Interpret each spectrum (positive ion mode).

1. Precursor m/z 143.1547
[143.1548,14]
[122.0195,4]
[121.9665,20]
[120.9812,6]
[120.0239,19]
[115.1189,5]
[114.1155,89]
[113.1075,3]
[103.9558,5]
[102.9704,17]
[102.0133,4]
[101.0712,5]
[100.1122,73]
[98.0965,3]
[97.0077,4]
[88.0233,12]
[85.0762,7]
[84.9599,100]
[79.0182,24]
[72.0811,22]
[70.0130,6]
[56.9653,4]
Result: C8H19N2+; most likely C8H18N2 as [M+H]+. No structure assigned. Observed at 3.3 min.

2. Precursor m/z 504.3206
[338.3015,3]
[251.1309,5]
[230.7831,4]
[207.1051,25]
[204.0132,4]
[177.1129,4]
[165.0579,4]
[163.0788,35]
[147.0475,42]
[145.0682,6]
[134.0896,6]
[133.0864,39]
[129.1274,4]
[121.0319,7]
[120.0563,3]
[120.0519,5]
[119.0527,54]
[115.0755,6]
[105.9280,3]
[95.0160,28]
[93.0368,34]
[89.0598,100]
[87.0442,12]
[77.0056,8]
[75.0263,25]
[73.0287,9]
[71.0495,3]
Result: Small ions: 133.0864 C6H13O3+, 115.0755 C6H11O2+, 89.0598 C4H9O2+, 87.0442 C4H7O2+, 73.0287 C3H5O2+. Often a marker: 133.0864 (polyethylene glycol unit), 89.0598 (polyethylene glycol unit); isomers are possible. Observed at 3.3 min.

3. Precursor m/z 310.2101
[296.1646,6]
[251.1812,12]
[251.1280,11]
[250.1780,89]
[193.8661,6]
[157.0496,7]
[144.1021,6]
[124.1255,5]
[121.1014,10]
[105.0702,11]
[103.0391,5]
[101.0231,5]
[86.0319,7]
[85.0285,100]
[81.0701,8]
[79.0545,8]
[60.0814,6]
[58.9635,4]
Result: Small ions: 144.1021 C7H14NO2+, 105.0702 C8H9+, 85.0285 C4H5O2+, 81.0701 C6H9+, 79.0545 C6H7+, 60.0814 C3H10N+. Often a marker: 85.0285 (the acylcarnitine marker); isomers are possible. Observed at 3.3 min.

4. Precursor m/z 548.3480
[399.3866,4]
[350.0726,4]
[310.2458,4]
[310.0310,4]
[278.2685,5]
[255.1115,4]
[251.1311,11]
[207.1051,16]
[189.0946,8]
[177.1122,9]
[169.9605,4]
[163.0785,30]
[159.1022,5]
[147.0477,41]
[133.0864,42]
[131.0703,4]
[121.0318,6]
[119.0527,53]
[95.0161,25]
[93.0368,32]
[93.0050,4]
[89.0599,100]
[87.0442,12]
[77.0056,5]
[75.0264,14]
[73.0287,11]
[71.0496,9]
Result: Small ions: 133.0864 C6H13O3+, 89.0599 C4H9O2+, 87.0442 C4H7O2+, 73.0287 C3H5O2+, 71.0496 C4H7O+. Often a marker: 133.0864 (polyethylene glycol unit), 89.0599 (polyethylene glycol unit); isomers are possible. Observed at 3.3 min.

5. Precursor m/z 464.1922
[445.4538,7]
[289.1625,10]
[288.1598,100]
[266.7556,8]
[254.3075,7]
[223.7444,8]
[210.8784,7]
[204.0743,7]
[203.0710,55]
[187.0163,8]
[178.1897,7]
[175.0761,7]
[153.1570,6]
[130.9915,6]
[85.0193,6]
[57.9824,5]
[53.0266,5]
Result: C23H30NO9+; most likely C23H29NO9 as [M+H]+. No structure assigned. Likely class: Organooxygen compounds. A better scan would help confirm this. Estimated probability 0.92. Observed at 3.3 min.
Peak assignments: 288.1598 C17H22NO3+; 203.0710 C12H11O3+; 175.0761 C11H11O2+
Chance of each structure for C23H29NO9 [M+H]+: COc1cc(C=CC=CC(=O)N2CCCCC2)ccc1OC1OC(C(=O)O)C(O)C(O)C1O (in silico) 19%; COc1ccc(C=CC=CC(=O)N2CCCCC2)cc1OC1OC(C(=O)O)C(O)C(O)C1O (in silico) 3%; none of these 78%

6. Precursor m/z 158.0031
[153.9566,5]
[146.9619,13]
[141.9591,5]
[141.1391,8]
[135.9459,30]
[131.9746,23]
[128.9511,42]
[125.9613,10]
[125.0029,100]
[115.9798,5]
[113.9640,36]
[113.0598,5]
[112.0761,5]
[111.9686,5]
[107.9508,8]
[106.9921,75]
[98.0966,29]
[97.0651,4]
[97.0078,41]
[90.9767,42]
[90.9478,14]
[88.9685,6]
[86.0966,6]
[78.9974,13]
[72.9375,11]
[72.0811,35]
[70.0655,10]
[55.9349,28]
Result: Unassigned. Observed at 3.4 min.

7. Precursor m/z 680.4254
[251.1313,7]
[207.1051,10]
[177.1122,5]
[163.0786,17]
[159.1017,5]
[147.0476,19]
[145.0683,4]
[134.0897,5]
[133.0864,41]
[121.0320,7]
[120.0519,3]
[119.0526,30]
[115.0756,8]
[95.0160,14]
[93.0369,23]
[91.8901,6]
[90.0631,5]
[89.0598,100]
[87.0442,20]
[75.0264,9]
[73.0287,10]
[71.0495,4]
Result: Small ions: 159.1017 C8H15O3+, 133.0864 C6H13O3+, 115.0756 C6H11O2+, 89.0598 C4H9O2+, 87.0442 C4H7O2+, 73.0287 C3H5O2+. Often a marker: 133.0864 (polyethylene glycol unit), 89.0598 (polyethylene glycol unit); isomers are possible. Observed at 3.4 min.

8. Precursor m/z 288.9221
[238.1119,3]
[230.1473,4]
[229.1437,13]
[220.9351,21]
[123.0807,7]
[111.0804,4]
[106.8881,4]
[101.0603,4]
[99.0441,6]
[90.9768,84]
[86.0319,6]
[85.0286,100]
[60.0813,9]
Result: Likely inorganic or metal-containing ion. A better scan would help confirm this. Estimated probability 0.78. Observed at 3.4 min.

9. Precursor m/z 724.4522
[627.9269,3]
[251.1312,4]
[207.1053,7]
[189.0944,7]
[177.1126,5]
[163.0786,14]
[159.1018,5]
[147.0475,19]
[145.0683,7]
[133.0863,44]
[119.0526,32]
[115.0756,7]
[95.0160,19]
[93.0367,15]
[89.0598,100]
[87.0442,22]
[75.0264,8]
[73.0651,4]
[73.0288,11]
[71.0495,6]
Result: Small ions: 133.0863 C6H13O3+, 115.0756 C6H11O2+, 89.0598 C4H9O2+, 87.0442 C4H7O2+, 73.0288 C3H5O2+, 71.0495 C4H7O+. Often a marker: 133.0863 (polyethylene glycol unit), 89.0598 (polyethylene glycol unit); isomers are possible. Observed at 3.4 min.

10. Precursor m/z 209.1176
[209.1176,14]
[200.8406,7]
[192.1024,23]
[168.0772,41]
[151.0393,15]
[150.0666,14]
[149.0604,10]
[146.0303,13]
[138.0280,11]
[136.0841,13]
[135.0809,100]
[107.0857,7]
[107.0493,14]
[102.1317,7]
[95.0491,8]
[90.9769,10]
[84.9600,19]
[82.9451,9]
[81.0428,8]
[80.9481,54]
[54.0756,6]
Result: C12H17O3+; most likely C12H16O3 as [M+H]+. No structure assigned. Observed at 3.5 min.

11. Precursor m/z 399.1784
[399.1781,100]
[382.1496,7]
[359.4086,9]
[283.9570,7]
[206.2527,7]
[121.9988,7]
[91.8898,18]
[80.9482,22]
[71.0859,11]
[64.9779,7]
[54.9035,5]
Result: Composition C21H28NaO6+; not identified further. Another ion of the same compound would help confirm this. Observed at 3.5 min.

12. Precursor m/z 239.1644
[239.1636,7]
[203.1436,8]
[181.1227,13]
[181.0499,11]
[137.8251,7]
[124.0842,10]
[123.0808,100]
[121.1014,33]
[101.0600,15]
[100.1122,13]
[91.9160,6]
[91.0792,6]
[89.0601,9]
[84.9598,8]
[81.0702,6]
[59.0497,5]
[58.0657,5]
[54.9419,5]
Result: C14H23O3+; most likely C14H22O3 as [M+H]+. No structure assigned. A better scan would help confirm this. Estimated probability 0.81. Observed at 3.6 min.
Peak assignments: 239.1636 precursor; 203.1436 C14H19O+; 181.1227 C11H17O2+; 123.0808 C8H11O+; 121.1014 C9H13+; 101.0600 C5H9O2+; 81.0702 C6H9+; 59.0497 C3H7O+

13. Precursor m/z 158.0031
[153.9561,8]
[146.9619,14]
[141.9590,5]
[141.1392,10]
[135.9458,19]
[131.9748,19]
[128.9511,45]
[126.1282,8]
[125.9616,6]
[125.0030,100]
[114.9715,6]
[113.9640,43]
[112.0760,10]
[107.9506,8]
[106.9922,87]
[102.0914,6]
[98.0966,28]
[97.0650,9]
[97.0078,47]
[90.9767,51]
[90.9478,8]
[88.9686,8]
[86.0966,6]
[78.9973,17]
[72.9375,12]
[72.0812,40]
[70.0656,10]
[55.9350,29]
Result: Likely inorganic or metal-containing ion. A better scan would help confirm this. Estimated probability 0.78. Observed at 3.8 min.

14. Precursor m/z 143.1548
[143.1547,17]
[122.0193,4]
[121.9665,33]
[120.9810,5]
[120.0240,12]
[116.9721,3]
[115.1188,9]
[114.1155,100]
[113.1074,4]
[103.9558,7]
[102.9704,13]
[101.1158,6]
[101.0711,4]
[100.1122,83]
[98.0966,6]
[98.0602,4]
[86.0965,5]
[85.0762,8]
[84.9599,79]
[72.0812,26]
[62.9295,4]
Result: C8H19N2+; most likely C8H18N2 as [M+H]+. No structure assigned. Estimated probability 0.74. Observed at 3.8 min.
Peak assignments: 143.1547 precursor; 113.1074 C6H13N2+; 100.1122 C6H14N+; 98.0966 C6H12N+; 86.0965 C5H12N+; 85.0762 C4H9N2+; 72.0812 C4H10N+

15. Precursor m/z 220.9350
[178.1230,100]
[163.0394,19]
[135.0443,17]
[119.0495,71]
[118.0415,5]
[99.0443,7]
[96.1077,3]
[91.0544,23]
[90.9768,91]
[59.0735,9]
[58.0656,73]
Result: No confident match or formula. Observed at 4.1 min.

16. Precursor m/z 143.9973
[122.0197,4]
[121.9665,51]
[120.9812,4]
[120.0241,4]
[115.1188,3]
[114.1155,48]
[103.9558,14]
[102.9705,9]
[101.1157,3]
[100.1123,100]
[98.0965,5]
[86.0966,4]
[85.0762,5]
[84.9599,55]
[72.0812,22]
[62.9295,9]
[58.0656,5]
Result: No annotation. Observed at 4.2 min.

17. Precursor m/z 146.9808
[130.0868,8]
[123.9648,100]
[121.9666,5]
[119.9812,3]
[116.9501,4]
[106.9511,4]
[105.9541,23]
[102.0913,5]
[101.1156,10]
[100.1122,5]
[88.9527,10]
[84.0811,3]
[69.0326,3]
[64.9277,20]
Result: Likely inorganic or metal-containing ion. Estimated probability 0.80. Observed at 4.3 min.

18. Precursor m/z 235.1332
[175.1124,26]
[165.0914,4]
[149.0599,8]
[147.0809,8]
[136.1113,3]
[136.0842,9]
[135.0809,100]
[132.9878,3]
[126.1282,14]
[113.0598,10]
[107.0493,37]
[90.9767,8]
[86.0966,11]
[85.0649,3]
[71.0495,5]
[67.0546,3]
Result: Neutral losses: C2H4O2 to 175.1124. Small ions: 135.0809 C9H11O+, 126.1282 C8H16N+, 113.0598 C6H9O2+, 107.0493 C7H7O+, 86.0966 C5H12N+. Observed at 4.4 min.

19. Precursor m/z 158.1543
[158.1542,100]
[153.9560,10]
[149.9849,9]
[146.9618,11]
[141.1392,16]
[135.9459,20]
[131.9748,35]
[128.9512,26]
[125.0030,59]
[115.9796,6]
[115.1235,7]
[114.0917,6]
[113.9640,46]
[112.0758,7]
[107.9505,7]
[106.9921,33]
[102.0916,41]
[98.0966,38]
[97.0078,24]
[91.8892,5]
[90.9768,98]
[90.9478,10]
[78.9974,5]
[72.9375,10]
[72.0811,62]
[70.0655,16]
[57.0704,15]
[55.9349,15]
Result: C9H20NO+; most likely C9H19NO as [M+H]+. No structure assigned. Some main peaks are unassigned, so the spectrum may be mixed. Observed at 4.6 min.
